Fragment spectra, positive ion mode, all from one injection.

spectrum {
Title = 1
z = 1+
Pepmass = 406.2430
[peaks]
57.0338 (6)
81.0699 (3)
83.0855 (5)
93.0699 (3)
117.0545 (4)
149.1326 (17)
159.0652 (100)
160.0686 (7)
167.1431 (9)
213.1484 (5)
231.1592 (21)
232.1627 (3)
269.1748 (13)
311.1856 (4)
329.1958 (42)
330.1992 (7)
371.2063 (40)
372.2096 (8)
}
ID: Ion formula probably C19H36NO8+. Retention 6.2 min.
Peaks:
- 57.0338 = C3H5O+
- 83.0855 = C6H11+
- 117.0545 = C5H9O3+
- 149.1326 = C11H17+
- 159.0652 = C7H11O4+
- 167.1431 = C11H19O+
- 213.1484 = C12H21O3+
- 231.1592 = C12H23O4+
- 269.1748 = C15H25O4+
- 311.1856 = C17H27O5+ (loss of C2H9NO3)
- 329.1958 = C17H29O6+ (loss of C2H7NO2)
- 371.2063 = C19H31O7+ (loss of H2O + NH3)

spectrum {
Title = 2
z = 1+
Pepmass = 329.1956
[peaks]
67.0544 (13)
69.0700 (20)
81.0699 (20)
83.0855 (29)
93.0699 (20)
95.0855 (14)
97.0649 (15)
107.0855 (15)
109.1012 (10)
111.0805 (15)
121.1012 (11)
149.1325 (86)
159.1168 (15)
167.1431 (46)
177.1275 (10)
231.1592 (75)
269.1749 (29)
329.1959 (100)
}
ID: Ion formula probably C17H29O6+. (p = 0.88). Retention 6.2 min.
Peaks:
- 67.0544 = C5H7+
- 69.0700 = C5H9+
- 81.0699 = C6H9+
- 83.0855 = C6H11+
- 93.0699 = C7H9+
- 95.0855 = C7H11+
- 97.0649 = C6H9O+
- 107.0855 = C8H11+
- 109.1012 = C8H13+
- 111.0805 = C7H11O+
- 121.1012 = C9H13+
- 149.1325 = C11H17+
- 159.1168 = C12H15+
- 167.1431 = C11H19O+
- 177.1275 = C12H17O+
- 231.1592 = C12H23O4+ (loss of C5H6O2)
- 269.1749 = C15H25O4+ (loss of C2H4O2)
- 329.1959 = precursor

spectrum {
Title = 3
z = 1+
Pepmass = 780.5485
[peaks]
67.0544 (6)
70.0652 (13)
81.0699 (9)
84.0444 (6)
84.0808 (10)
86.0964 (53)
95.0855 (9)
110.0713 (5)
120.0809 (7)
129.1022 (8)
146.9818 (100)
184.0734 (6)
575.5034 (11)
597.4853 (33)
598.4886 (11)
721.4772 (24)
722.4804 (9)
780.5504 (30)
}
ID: C42H80NNaO8P+; most likely C42H80NO8P as [M+Na]+. No structure assigned. Class: Glycerophospholipids. (p = 0.87). Retention 6.2 min.
Peaks:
- 67.0544 = C5H7+
- 70.0652 = C4H8N+
- 81.0699 = C6H9+
- 84.0444 = C4H6NO+
- 84.0808 = C5H10N+
- 86.0964 = C5H12N+
- 95.0855 = C7H11+
- 120.0809 = C8H10N+
- 146.9818 = C2H5NaO4P+
- 721.4772 = C39H71NaO8P+ (loss of C3H9N)
- 780.5504 = precursor

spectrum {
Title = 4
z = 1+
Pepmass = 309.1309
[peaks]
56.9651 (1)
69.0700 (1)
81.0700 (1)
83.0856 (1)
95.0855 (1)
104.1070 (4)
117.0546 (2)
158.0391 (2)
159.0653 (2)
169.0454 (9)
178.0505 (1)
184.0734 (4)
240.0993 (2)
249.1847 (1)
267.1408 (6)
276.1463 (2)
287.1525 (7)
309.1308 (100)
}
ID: By mass alone: 159.0653 C7H11O4+, 117.0546 C5H9O3+, 104.1070 C5H14NO+, 95.0855 C7H11+, 83.0856 C6H11+, 81.0700 C6H9+, 69.0700 C5H9+. Often a marker: 104.1070 (choline); isomers are possible. Formula: undetermined. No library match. Retention 6.2 min.

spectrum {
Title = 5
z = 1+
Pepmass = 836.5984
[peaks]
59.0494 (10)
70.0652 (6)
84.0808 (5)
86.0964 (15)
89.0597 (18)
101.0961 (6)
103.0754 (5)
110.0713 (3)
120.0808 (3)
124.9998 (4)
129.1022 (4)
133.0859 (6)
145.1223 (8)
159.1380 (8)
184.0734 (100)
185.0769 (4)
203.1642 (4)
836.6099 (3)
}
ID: By mass alone: 159.1380 C9H19O2+, 145.1223 C8H17O2+, 133.0859 C6H13O3+, 101.0961 C6H13O+, 89.0597 C4H9O2+, 86.0964 C5H12N+, 84.0808 C5H10N+, 70.0652 C4H8N+, 59.0494 C3H7O+. Often a marker: 89.0597 (polyethylene glycol unit); isomers are possible. Formula: undetermined. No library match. Retention 6.2 min.

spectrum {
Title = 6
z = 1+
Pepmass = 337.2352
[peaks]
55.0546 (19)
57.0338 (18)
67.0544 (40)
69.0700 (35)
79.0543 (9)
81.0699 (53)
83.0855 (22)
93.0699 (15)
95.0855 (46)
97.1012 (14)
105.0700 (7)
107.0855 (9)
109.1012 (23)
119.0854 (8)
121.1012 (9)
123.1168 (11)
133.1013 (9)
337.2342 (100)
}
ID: Ion formula probably C18H34NaO4+. (p = 0.53). Retention 6.3 min.
Peaks:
- 55.0546 = C4H7+
- 57.0338 = C3H5O+
- 67.0544 = C5H7+
- 69.0700 = C5H9+
- 79.0543 = C6H7+
- 81.0699 = C6H9+
- 83.0855 = C6H11+
- 93.0699 = C7H9+
- 95.0855 = C7H11+
- 97.1012 = C7H13+
- 105.0700 = C8H9+
- 107.0855 = C8H11+
- 109.1012 = C8H13+
- 119.0854 = C9H11+
- 121.1012 = C9H13+
- 123.1168 = C9H15+
- 133.1013 = C10H13+
- 337.2342 = precursor

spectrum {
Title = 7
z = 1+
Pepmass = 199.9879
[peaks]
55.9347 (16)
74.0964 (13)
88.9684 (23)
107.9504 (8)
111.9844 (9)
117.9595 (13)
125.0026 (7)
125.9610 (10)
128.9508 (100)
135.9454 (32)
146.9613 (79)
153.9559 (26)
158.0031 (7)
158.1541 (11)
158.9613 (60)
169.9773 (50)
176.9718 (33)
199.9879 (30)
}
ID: Probably not a sample metabolite as such: iron adduct ion, FeC5H8N2O3+. (p = 0.93). Retention 6.3 min.

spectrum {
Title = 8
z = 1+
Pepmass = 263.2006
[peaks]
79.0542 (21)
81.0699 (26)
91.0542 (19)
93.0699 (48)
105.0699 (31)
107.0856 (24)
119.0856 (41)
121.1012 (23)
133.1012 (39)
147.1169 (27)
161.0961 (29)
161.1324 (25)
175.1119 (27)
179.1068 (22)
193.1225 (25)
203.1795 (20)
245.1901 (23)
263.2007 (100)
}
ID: A weak lead: FA 17:3;O, C17H28O3, [M+H-H2O]+. (p = 0.69). Retention 6.3 min.
Peaks:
- 79.0542 = C6H7+
- 81.0699 = C6H9+
- 91.0542 = C7H7+
- 93.0699 = C7H9+
- 105.0699 = C8H9+
- 107.0856 = C8H11+
- 119.0856 = C9H11+
- 121.1012 = C9H13+
- 133.1012 = C10H13+
- 147.1169 = C11H15+
- 161.0961 = C11H13O+
- 161.1324 = C12H17+
- 175.1119 = C12H15O+ (loss of C5H12O)
- 179.1068 = C11H15O2+ (loss of C6H12)
- 193.1225 = C12H17O2+ (loss of C5H10)
- 203.1795 = C15H23+ (loss of C2H4O2)
- 245.1901 = C17H25O+ (loss of H2O)
- 263.2007 = precursor

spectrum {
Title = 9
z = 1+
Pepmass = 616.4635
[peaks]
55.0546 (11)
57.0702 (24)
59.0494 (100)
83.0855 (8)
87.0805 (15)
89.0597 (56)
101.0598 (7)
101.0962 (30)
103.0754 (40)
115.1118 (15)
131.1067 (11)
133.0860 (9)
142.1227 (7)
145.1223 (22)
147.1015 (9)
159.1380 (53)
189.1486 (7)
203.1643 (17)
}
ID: [M+NH4]+ of C30H62O11; a weak lead is CCCCCCCCCCOCCOCCOCCOCCOCCOCCOCCOCCOCCOCCO or something close to it. (p = 0.51). Retention 6.3 min.
Peaks:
- 55.0546 = C4H7+
- 57.0702 = C4H9+
- 59.0494 = C3H7O+
- 83.0855 = C6H11+
- 87.0805 = C5H11O+
- 89.0597 = C4H9O2+
- 101.0598 = C5H9O2+
- 101.0962 = C6H13O+
- 103.0754 = C5H11O2+
- 115.1118 = C7H15O+
- 131.1067 = C7H15O2+
- 133.0860 = C6H13O3+
- 145.1223 = C8H17O2+
- 147.1015 = C7H15O3+
- 159.1380 = C9H19O2+
- 189.1486 = C10H21O3+
- 203.1643 = C11H23O3+

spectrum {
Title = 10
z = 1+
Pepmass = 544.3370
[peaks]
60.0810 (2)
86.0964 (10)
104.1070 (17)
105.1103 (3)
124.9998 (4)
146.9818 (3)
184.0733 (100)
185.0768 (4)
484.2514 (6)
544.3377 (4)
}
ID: A weak lead: LPC 20:4, C28H50NO7P, [M+H]+. (p = 0.60). Retention 6.4 min.
Peaks:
- 86.0964 = C5H12N+
- 104.1070 = C5H14NO+
- 184.0733 = C5H15NO4P+
- 544.3377 = precursor

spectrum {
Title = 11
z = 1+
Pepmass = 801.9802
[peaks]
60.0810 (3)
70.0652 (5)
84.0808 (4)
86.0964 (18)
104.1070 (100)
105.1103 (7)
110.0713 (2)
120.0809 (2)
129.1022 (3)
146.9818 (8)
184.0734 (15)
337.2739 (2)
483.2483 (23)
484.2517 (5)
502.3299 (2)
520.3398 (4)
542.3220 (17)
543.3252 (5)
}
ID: By mass alone: 104.1070 C5H14NO+, 86.0964 C5H12N+. Often a marker: 104.1070 (choline); isomers are possible. Formula: undetermined. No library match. Retention 6.4 min.

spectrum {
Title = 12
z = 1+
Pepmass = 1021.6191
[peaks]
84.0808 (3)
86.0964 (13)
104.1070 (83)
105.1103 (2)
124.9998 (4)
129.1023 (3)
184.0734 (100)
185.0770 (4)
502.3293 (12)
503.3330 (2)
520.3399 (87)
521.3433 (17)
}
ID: By mass alone: 104.1070 C5H14NO+, 86.0964 C5H12N+. Often a marker: 104.1070 (choline); isomers are possible. Formula: undetermined. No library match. Retention 6.4 min.

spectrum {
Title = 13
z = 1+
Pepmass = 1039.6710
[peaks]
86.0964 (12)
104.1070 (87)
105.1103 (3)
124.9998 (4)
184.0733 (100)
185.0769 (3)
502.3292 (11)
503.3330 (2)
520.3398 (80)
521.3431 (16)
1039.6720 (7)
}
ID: Ion formula probably C52H101N2O14P2+. (p = 0.84). Retention 6.4 min.
Peaks:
- 86.0964 = C5H12N+
- 104.1070 = C5H14NO+
- 184.0733 = C5H15NO4P+
- 502.3292 = C26H49NO6P+
- 1039.6720 = precursor

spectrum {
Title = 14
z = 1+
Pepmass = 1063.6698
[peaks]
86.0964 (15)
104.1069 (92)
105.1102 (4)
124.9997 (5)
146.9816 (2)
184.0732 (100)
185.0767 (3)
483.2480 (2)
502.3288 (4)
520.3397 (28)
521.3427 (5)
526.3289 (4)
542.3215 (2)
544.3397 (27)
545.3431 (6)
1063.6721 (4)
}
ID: By mass alone: 104.1069 C5H14NO+, 86.0964 C5H12N+. Often a marker: 104.1069 (choline); isomers are possible. Formula: undetermined. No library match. Retention 6.4 min.

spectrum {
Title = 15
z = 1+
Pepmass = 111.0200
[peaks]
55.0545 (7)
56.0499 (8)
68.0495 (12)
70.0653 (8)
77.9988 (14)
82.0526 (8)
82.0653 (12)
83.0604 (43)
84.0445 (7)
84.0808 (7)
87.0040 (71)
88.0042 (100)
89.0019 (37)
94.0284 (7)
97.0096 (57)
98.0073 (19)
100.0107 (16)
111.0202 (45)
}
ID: Formula: undetermined. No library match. Retention 6.4 min.

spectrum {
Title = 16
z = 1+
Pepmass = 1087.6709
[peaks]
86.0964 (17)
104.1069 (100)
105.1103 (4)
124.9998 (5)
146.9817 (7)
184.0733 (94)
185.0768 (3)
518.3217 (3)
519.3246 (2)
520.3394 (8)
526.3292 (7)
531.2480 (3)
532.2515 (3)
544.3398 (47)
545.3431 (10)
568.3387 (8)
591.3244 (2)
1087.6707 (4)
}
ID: Ion formula probably C56H101N2O14P2+. (p = 0.59). Retention 6.4 min.
Peaks:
- 86.0964 = C5H12N+
- 104.1069 = C5H14NO+
- 124.9998 = C2H6O4P+
- 184.0733 = C5H15NO4P+
- 1087.6707 = precursor

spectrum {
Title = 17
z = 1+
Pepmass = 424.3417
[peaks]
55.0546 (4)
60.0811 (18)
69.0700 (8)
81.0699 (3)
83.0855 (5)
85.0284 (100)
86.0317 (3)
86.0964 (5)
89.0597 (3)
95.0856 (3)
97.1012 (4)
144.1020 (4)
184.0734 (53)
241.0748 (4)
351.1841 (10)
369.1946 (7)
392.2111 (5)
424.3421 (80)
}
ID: By mass alone: 85.0284 C4H5O2+, 83.0855 C6H11+, 69.0700 C5H9+, 60.0811 C3H10N+. Often a marker: 85.0284 (the acylcarnitine marker); isomers are possible. Formula: undetermined. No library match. Retention 6.4 min.

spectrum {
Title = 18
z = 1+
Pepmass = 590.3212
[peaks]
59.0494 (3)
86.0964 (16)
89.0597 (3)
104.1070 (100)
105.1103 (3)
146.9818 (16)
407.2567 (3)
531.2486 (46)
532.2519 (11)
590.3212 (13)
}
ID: A weak lead: LPC 22:6, C30H50NO7P, [M+Na]+. (p = 0.69). Retention 6.5 min.
Peaks:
- 86.0964 = C5H12N+
- 104.1070 = C5H14NO+
- 146.9818 = C2H5NaO4P+
- 531.2486 = C27H41NaO7P+ (loss of C3H9N)
- 590.3212 = precursor

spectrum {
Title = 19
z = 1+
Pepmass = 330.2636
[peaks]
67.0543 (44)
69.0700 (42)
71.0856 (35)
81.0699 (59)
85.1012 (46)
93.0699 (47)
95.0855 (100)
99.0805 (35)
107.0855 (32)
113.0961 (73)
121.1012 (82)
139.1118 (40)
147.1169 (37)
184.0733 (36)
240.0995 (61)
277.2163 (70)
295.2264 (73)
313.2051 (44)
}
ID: Losses from the precursor: H2O + NH3 to 295.2264. Candidate ion formulas, none certain: C18H36NO4+ (85% of fragment height). If C18H36NO4+: fragment formulas: 295.2264 C18H31O3+, 277.2163 C18H29O2+, 147.1169 C11H15+, 139.1118 C9H15O+, 121.1012 C9H13+, 113.0961 C7H13O+, 107.0855 C8H11+, 99.0805 C6H11O+, 95.0855 C7H11+, 93.0699 C7H9+, 85.1012 C6H13+, 81.0699 C6H9+, 71.0856 C5H11+, 69.0700 C5H9+, 67.0543 C5H7+. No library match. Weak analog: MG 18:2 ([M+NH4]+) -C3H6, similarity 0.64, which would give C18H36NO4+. Retention 6.5 min.

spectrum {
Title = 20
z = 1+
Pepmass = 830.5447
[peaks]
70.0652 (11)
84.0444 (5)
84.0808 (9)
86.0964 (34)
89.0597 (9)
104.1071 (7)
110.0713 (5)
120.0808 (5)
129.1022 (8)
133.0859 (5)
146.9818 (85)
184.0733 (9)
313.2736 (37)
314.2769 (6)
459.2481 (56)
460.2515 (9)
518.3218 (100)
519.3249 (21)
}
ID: By mass alone: 129.1022 C6H13N2O+, 110.0713 C5H8N3+, 104.1071 C5H14NO+, 89.0597 C4H9O2+, 86.0964 C5H12N+, 84.0808 C5H10N+, 84.0444 C4H6NO+, 70.0652 C4H8N+. Formula: undetermined. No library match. Retention 6.5 min.

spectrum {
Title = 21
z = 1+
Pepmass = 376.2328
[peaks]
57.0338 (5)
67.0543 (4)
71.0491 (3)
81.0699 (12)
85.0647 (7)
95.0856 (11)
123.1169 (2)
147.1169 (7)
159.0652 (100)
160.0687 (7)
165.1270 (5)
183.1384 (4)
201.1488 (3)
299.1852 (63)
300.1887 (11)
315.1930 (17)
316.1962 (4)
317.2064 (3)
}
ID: Ion formula probably C18H34NO7+. Retention 6.5 min.
Peaks:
- 57.0338 = C3H5O+
- 81.0699 = C6H9+
- 85.0647 = C5H9O+
- 95.0856 = C7H11+
- 147.1169 = C11H15+
- 159.0652 = C7H11O4+
- 165.1270 = C11H17O+
- 299.1852 = C16H27O5+ (loss of C2H7NO2)

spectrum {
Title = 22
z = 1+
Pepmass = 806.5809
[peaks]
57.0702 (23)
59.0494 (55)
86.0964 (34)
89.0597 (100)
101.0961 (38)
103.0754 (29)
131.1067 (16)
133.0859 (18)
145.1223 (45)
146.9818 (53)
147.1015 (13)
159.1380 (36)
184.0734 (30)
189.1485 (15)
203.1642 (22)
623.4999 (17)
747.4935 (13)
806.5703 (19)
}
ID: Ion formula probably C39H84NO15+. This scan alone may not settle the call. (p = 0.75). Retention 6.5 min.
Peaks:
- 57.0702 = C4H9+
- 59.0494 = C3H7O+
- 89.0597 = C4H9O2+
- 101.0961 = C6H13O+
- 103.0754 = C5H11O2+
- 131.1067 = C7H15O2+
- 133.0859 = C6H13O3+
- 145.1223 = C8H17O2+
- 147.1015 = C7H15O3+
- 159.1380 = C9H19O2+
- 184.0734 = C9H12O4+•
- 189.1485 = C10H21O3+
- 203.1642 = C11H23O3+

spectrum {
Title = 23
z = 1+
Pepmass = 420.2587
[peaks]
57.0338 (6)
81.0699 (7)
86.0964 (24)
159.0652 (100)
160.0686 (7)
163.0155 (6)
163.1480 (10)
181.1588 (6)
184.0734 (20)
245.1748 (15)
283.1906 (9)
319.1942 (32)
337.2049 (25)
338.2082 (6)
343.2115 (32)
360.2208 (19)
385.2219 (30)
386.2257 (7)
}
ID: Losses from the precursor: H2O + NH3 to 385.2219. By mass alone: 163.1480 C12H19+, 159.0652 C7H11O4+, 86.0964 C5H12N+, 81.0699 C6H9+, 57.0338 C3H5O+. Formula: undetermined. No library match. Retention 6.5 min.

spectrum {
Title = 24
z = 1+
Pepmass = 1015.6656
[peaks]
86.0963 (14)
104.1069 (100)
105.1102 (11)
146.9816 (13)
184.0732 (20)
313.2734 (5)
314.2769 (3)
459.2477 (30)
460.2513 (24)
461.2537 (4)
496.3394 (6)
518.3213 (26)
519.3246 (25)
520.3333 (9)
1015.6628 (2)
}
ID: By mass alone: 104.1069 C5H14NO+, 86.0963 C5H12N+. Often a marker: 104.1069 (choline); isomers are possible. Formula: undetermined. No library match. Retention 6.6 min.

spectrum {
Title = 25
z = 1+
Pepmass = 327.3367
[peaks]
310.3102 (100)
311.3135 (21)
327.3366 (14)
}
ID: [M+H]+ of C20H42N2O; a weak lead is N-(2-aminoethyl)octadecanamide, CCCCCCCCCCCCCCCCCC(=O)NCCN or something close to it. (p = 0.67). Retention 6.6 min.
Ranked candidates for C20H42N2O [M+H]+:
- N-(2-aminoethyl)octadecanamide, CCCCCCCCCCCCCCCCCC(=O)NCCN, p=0.67
- something else, p=0.33
Peaks:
- 310.3102 = C20H40NO+ (loss of NH3)
- 327.3366 = precursor

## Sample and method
Organism or sample type: Baboon
MS platform: Q Exactive
Preparation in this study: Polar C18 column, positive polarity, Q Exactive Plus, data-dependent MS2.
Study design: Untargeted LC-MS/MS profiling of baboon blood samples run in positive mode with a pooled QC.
Material: blood
Method: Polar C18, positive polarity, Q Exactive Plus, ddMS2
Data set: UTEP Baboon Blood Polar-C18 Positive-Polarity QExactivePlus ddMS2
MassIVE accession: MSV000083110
